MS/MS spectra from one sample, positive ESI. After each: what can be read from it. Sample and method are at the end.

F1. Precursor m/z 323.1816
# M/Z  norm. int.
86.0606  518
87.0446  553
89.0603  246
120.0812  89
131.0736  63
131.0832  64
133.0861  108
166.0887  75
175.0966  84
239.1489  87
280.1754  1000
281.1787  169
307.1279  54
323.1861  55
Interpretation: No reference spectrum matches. Tentative formulas, best first: C13H27N2O7+ 0.14. Fragments with one fitting formula: 133.0861 C6H13O3+, 120.0812 C8H10N+, 89.0603 C4H9O2+, 87.0446 C4H7O2+, 86.0606 C4H8NO+. Commonly read as 89.0603 (polyethylene glycol unit), though other structures fit. Elutes at 1.3 min.

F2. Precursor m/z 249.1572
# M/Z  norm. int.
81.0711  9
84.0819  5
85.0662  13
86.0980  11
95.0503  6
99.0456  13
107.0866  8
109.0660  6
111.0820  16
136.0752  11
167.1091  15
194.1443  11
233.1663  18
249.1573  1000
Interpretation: Ion formula probably C12H22N2NaO2+. This ion alone may not settle the call. Elutes at 1.4 min.

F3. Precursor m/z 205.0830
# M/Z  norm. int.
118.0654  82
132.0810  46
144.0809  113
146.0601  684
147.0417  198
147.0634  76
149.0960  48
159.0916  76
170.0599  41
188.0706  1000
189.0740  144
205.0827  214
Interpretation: Ion formula probably C10H14NaO3+. Some main peaks are unassigned, so the spectrum may be mixed. Elutes at 1.4 min.

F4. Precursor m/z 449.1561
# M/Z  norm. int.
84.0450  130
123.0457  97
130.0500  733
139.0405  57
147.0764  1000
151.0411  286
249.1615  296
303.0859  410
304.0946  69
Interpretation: Likely formula C21H24N2O9 ([M+H]+, ion C21H25N2O9+). Elutes at 1.4 min.
Peak formulas, by exact mass: 84.0450: C4H6NO+; 130.0500: C5H8NO3+; 147.0764: C5H11N2O3+; 303.0859: C16H15O6+
Possible structures for C21H24N2O9 [M+H]+ (probability): NC(=O)CCC(NCc1c(O)cc(O)c2c1OC(c1ccc(O)c(O)c1)C(O)C2)C(=O)O (in silico) 15%; none of these 85%

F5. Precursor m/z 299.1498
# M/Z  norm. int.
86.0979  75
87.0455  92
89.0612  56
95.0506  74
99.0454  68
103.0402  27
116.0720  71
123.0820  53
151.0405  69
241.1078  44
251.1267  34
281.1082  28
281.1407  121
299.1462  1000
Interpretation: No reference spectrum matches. No formula scored well. Precursor loses H2O to 281.1407. Elutes at 1.4 min.

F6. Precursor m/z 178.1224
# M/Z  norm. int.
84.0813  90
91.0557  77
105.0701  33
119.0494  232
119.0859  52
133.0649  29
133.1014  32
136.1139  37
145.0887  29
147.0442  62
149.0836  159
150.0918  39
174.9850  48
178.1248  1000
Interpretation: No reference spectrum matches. Tentative formulas, best first: C11H16NO+ 0.80. Top candidate: [M+H]+ of C11H15NO. If C11H16NO+: fragments: 150.0918 C9H12NO+, 133.1014 C10H13+, 133.0649 C9H9O+, 119.0859 C9H11+, 119.0494 C8H7O+, 105.0701 C8H9+, 84.0813 C5H10N+. Precursor loses C2H4 to 150.0918, CH3NO to 133.1014, C2H7N to 133.0649, C3H9N to 119.0494. Elutes at 1.4 min.

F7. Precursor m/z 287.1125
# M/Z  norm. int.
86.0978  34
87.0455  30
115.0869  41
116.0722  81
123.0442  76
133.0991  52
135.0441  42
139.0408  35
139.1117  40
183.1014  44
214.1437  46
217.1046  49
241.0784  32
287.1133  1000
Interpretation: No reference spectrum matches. No formula scored well. Fragments with one fitting formula: 139.1117 C9H15O+, 123.0442 C7H7O2+, 115.0869 C5H11N2O+. Elutes at 1.4 min.

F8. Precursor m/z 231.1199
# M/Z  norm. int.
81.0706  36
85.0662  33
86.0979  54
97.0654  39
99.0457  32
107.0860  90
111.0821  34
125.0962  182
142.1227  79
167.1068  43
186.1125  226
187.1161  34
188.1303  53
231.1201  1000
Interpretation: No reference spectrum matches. No formula scored well. Fragments with one fitting formula: 107.0860 C8H11+, 81.0706 C6H9+. Elutes at 1.4 min.

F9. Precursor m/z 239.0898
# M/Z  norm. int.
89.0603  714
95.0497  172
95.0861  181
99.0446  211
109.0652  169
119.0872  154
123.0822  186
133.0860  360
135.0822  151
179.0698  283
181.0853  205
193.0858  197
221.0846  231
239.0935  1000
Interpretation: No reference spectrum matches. No formula scored well. Precursor loses CH2O2 to 193.0858, C2H4O2 to 179.0698. Fragments with one fitting formula: 133.0860 C6H13O3+, 109.0652 C7H9O+, 99.0446 C5H7O2+, 95.0861 C7H11+, 95.0497 C6H7O+, 89.0603 C4H9O2+. Commonly read as 133.0860 (polyethylene glycol unit), 89.0603 (polyethylene glycol unit), though other structures fit. Elutes at 1.4 min.

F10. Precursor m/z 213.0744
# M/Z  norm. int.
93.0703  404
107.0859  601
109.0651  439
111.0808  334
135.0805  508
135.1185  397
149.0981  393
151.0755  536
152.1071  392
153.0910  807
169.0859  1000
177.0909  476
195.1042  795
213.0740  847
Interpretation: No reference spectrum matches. No formula scored well. Precursor loses CO2 to 169.0859. Fragments with one fitting formula: 135.0805 C9H11O+, 111.0808 C7H11O+, 109.0651 C7H9O+, 107.0859 C8H11+, 93.0703 C7H9+. Elutes at 1.5 min.

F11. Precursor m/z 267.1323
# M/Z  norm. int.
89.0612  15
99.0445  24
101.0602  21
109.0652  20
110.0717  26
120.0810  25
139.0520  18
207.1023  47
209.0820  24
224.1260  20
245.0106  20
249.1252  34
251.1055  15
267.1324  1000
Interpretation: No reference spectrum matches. No formula scored well. Precursor loses HNCO to 224.1260. Fragments with one fitting formula: 120.0810 C8H10N+, 110.0717 C5H8N3+, 109.0652 C7H9O+, 101.0602 C5H9O2+, 99.0445 C5H7O2+. Commonly read as 120.0810 (phenylalanine immonium), 110.0717 (histidine immonium), though other structures fit. Elutes at 1.5 min.

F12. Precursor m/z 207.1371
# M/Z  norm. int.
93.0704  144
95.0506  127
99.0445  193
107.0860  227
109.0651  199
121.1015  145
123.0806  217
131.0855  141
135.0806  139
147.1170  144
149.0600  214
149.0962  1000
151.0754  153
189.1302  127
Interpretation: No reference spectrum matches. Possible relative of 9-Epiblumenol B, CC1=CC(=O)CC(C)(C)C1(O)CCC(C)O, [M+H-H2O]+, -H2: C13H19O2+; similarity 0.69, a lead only. Tentative formulas, best first: C13H19O2+ 0.82. If C13H19O2+: peaks explained: 151.0754 C9H11O2+, 149.0962 C10H13O+, 149.0600 C9H9O2+, 147.1170 C11H15+, 135.0806 C9H11O+, 131.0855 C10H11+, 123.0806 C8H11O+, 121.1015 C9H13+, 109.0651 C7H9O+, 107.0860 C8H11+, 99.0445 C5H7O2+, 93.0704 C7H9+. Precursor loses C4H8 to 151.0754, C2H4O2 to 147.1170. Elutes at 1.6 min.

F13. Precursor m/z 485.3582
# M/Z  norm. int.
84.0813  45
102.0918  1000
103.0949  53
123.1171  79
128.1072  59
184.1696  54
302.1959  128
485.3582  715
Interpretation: [M+H]+ of C26H48N2O6, probably CC1(C)CC(OC(=O)CCC(=O)OC2CC(C)(C)N(CCO)C(C)(C)C2)CC(C)(C)N1CCO. Class: Piperidines. Elutes at 1.6 min.
Peak formulas, by exact mass: 84.0813: C5H10N+ tetrahydropyridinium (piperidine type); 102.0918: C5H12NO+; 123.1171: C9H15+; 128.1072: C7H14NO+; 184.1696: C11H22NO+ from *C1CC(C)(C)N(CCO)C(C)(C)C1; 302.1959: C15H28NO5+ from *OC(=O)CCC(=O)OC1CC(C)(C)N(CCO)C(C)(C)C1; 485.3582: C26H49N2O6+ (precursor)
Possible structures for C26H48N2O6 [M+H]+ (probability): CC1(C)CC(OC(=O)CCC(=O)OC2CC(C)(C)N(CCO)C(C)(C)C2)CC(C)(C)N1CCO 72%; CCON1C(C)(C)CC(OC(=O)CCC(=O)OC2CC(C)(C)N(OCC)C(C)(C)C2)CC1(C)C 4%; none of these 24%

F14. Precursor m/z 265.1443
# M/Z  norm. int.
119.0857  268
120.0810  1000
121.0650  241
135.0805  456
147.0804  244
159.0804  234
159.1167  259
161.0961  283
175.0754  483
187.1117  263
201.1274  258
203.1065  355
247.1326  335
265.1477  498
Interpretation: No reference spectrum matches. No formula scored well. Precursor loses C6H10O4 to 119.0857. Fragments with one fitting formula: 159.1167 C12H15+, 135.0805 C9H11O+, 121.0650 C8H9O+, 120.0810 C8H10N+, 119.0857 C9H11+. Commonly read as 120.0810 (phenylalanine immonium), though other structures fit. Elutes at 1.6 min.

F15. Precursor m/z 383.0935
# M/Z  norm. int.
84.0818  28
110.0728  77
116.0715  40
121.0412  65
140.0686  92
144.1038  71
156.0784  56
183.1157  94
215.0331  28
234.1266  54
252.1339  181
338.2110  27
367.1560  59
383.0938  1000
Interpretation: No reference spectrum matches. No formula scored well. Fragments with one fitting formula: 116.0715 C5H10NO2+. Elutes at 1.6 min.

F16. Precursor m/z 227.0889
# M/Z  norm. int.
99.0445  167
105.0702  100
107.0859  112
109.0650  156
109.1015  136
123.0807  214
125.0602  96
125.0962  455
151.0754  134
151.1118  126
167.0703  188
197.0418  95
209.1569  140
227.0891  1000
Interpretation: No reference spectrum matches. No formula scored well. Fragments with one fitting formula: 125.0962 C8H13O+, 99.0445 C5H7O2+. Elutes at 1.6 min.

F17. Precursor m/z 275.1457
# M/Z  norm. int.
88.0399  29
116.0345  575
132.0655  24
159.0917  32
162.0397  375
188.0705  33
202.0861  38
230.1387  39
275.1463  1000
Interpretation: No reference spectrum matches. No formula scored well. Elutes at 1.6 min.

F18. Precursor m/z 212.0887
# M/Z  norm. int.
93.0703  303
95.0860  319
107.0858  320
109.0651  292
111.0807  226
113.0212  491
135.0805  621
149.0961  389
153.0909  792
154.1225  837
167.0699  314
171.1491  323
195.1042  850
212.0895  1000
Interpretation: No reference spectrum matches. No formula scored well. Fragments with one fitting formula: 111.0807 C7H11O+. Elutes at 1.6 min.

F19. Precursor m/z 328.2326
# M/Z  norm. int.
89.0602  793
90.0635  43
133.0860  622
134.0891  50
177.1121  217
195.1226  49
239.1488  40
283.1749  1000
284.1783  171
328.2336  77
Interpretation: [M+NH4]+ of C14H30O7; best candidate, uncertain: CCOCCOCCOCCOCCOCCOCCO. Elutes at 1.6 min.
Peak formulas, by exact mass: 89.0602: C4H9O2+; 133.0860: C6H13O3+; 177.1121: C8H17O4+; 195.1226: C8H19O5+; 239.1488: C10H23O6+ loss of C4H11NO; 283.1749: C12H27O7+ loss of C2H7N; 328.2336: C14H34NO7+ (precursor)
Possible structures for C14H30O7 [M+NH4]+ (probability): CCOCCOCCOCCOCCOCCOCCO 62%; none of these 38%

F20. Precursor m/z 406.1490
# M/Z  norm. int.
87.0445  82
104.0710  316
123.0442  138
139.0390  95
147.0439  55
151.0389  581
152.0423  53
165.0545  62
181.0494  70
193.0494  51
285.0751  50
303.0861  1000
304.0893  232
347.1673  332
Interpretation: Likely formula C20H23NO8 ([M+H]+, ion C20H24NO8+). Elutes at 1.6 min.
Peak formulas, by exact mass: 87.0445: C4H7O2+; 104.0710: C4H10NO2+; 123.0442: C7H7O2+; 139.0390: C7H7O3+; 147.0439: C9H7O2+; 151.0389: C8H7O3+; 165.0545: C9H9O3+; 181.0494: C9H9O4+; 193.0494: C10H9O4+; 303.0861: C16H15O6+
Possible structures for C20H23NO8 [M+H]+ (probability): O=C(O)CCCNCc1c(O)cc(O)c2c1OC(c1ccc(O)c(O)c1)C(O)C2 (in silico) 14%; none of these 86%

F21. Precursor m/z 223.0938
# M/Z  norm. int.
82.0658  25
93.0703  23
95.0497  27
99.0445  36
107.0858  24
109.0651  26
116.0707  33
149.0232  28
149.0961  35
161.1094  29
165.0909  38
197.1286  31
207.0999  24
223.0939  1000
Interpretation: Likely formula C10H16O4 ([M+Na]+, ion C10H16NaO4+). Elutes at 1.7 min.

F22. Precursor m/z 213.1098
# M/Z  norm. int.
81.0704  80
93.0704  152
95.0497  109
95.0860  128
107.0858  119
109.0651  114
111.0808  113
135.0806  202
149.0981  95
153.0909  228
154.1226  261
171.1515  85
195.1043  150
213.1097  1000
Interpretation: Ion formula probably C9H18NaO4+. This spectrum alone may not be enough to confirm it. Elutes at 1.7 min.
Peak formulas, by exact mass: 81.0704: C6H9+; 93.0704: C7H9+; 95.0497: C6H7O+; 95.0860: C7H11+; 107.0858: C8H11+; 109.0651: C7H9O+; 111.0808: C7H11O+; 135.0806: C9H11O+ loss of H7NaO3; 153.0909: C9H13O2+ loss of H5NaO2; 213.1097: C9H18NaO4+ (precursor)

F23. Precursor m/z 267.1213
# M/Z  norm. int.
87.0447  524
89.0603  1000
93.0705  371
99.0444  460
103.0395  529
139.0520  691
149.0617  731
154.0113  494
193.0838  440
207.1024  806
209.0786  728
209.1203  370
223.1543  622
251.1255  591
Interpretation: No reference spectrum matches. No formula scored well. Fragments with one fitting formula: 103.0395 C4H7O3+, 99.0444 C5H7O2+, 93.0705 C7H9+, 89.0603 C4H9O2+, 87.0447 C4H7O2+. Commonly read as 89.0603 (polyethylene glycol unit), though other structures fit. Elutes at 1.7 min.

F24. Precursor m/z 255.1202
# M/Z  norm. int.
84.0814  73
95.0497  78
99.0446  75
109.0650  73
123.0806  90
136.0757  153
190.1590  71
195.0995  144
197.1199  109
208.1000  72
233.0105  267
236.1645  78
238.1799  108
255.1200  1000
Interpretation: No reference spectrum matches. No formula scored well. Precursor loses C2H4O2 to 195.0995. Fragments with one fitting formula: 136.0757 C8H10NO+, 99.0446 C5H7O2+. Commonly read as 136.0757 (tyrosine immonium), though other structures fit. Elutes at 1.7 min.

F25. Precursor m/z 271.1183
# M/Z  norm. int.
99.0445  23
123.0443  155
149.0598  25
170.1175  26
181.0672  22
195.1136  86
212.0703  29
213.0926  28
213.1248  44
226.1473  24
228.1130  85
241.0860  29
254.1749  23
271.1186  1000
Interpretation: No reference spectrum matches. Tentative formulas, best first: C14H15N4O2+ 0.47. Precursor loses HNCO to 228.1130. Fragments with one fitting formula: 123.0443 C7H7O2+, 99.0445 C5H7O2+. Elutes at 1.7 min.

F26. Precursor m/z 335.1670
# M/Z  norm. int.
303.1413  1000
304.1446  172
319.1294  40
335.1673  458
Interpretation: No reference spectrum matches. Tentative formulas, best first: C19H27O3S+ 0.29. Precursor loses CH4O to 303.1413. Elutes at 1.7 min.

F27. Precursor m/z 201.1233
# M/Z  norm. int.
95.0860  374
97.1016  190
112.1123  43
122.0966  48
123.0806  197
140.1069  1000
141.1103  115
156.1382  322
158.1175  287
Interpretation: Ion formula probably C9H17N2O3+. This scan alone may not settle the call. Elutes at 1.8 min.
Peak formulas, by exact mass: 95.0860: C7H11+; 97.1016: C7H13+; 112.1123: C7H14N+ loss of C2H3NO3; 122.0966: C8H12N+ loss of CH5NO3; 123.0806: C8H11O+ loss of CH6N2O2; 140.1069: C8H14NO+ loss of CH3NO2; 158.1175: C8H16NO2+ loss of HNCO

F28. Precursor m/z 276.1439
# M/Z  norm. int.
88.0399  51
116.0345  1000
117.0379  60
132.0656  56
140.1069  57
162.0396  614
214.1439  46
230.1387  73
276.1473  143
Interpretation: Ion formula probably C12H22NO6+. Elutes at 1.8 min.
Peak formulas, by exact mass: 88.0399: C3H6NO2+; 116.0345: C4H6NO3+; 132.0656: C5H10NO3+; 140.1069: C8H14NO+; 162.0396: C5H8NO5+; 214.1439: C11H20NO3+ loss of CH2O3; 230.1387: C11H20NO4+ loss of CH2O2; 276.1473: C12H22NO6+ (precursor)

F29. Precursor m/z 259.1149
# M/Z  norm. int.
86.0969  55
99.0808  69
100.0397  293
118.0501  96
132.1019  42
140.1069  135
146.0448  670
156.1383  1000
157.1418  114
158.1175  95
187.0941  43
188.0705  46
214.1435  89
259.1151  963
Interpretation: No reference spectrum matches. No formula scored well. Fragments with one fitting formula: 99.0808 C6H11O+. Elutes at 1.8 min.

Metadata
Listed for the study as a whole: Homo sapiens, environmental samples
Acquired on: Orbitrap (Q-Exactive)
Preparation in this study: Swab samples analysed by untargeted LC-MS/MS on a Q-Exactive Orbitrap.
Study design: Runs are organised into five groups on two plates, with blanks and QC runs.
Material: swab
